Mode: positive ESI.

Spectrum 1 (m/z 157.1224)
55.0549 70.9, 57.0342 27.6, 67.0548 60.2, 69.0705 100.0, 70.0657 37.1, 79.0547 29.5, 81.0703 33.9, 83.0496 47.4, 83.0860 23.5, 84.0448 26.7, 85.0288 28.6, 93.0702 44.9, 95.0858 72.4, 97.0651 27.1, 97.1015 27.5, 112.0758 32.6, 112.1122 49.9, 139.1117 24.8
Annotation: Neutral losses: H2O to 139.1117, C2H4O2 to 97.1015. Low-mass fragments fit 112.1122 C7H14N+, 97.1015 C7H13+, 97.0651 C6H9O+, 95.0858 C7H11+, 85.0288 C4H5O2+, 84.0448 C4H6NO+, 83.0860 C6H11+, 83.0496 C5H7O+, 81.0703 C6H9+, 69.0705 C5H9+, 67.0548 C5H7+, 57.0342 C3H5O+, 55.0549 C4H7+. No formula scored well. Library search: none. It comes off at 0.1 min.

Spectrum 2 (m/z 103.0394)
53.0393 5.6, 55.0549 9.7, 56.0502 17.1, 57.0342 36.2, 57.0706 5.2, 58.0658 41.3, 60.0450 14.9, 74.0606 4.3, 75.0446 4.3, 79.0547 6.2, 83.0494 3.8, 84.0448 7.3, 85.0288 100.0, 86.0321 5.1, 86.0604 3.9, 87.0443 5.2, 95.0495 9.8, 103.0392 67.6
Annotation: Ion C4H7O3+, likely [M+H]+ of C4H6O3; structure open. (p = 0.81). It comes off at 0.0 min.
Peaks: m/z 103.0392 C4H7O3+ precursor | m/z 85.0288 C4H5O2+ (loss of H2O) | m/z 75.0446 C3H7O2+ (loss of CO) | m/z 57.0342 C3H5O+ (loss of CH2O2)

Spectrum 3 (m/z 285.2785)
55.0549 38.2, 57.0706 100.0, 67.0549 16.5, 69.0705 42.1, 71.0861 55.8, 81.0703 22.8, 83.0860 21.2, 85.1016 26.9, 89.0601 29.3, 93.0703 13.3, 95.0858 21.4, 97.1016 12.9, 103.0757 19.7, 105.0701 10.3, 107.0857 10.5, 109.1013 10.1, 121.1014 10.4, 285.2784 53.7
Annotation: [M+H]+ of C18H36O2; a weak lead is stearic acid, CCCCCCCCCCCCCCCCCC(=O)O or something close to it. (p = 0.51). It comes off at 0.0 min.
Structure candidates for C18H36O2 [M+H]+, most likely first: stearic acid, CCCCCCCCCCCCCCCCCC(=O)O (51%) | ethyl hexadecanoate, CCCCCCCCCCCCCCCC(=O)OCC (6%) | other (43%)
Peaks: m/z 285.2784 C18H37O2+ precursor | m/z 121.1014 C9H13+ | m/z 109.1013 C8H13+ | m/z 107.0857 C8H11+ | m/z 103.0757 C5H11O2+ | m/z 97.1016 C7H13+ | m/z 95.0858 C7H11+ | m/z 93.0703 C7H9+ | m/z 85.1016 C6H13+ | m/z 83.0860 C6H11+ | m/z 81.0703 C6H9+ | m/z 71.0861 C5H11+ | m/z 69.0705 C5H9+ | m/z 67.0549 C5H7+ | m/z 57.0706 C4H9+ | m/z 55.0549 C4H7+

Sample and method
Species: Mus musculus
Mass spectrometer: Q Exactive Plus
Health: acute Chagas disease
Method: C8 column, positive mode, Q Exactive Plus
Time: 17 days after infection
Strain: C3H/HeJ
Material: oesophagus
Treatment: infected, carnitine
Data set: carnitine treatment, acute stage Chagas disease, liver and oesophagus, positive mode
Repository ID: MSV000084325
